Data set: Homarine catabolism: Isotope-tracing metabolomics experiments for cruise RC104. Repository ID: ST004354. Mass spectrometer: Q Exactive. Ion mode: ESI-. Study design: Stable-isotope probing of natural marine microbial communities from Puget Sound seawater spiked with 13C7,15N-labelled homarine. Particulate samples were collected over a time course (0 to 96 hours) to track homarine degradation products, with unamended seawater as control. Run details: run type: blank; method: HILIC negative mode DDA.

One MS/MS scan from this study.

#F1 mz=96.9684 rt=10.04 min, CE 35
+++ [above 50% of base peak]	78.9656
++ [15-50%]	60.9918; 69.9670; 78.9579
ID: Likely inorganic or metal-containing ion. Estimated probability 0.80.
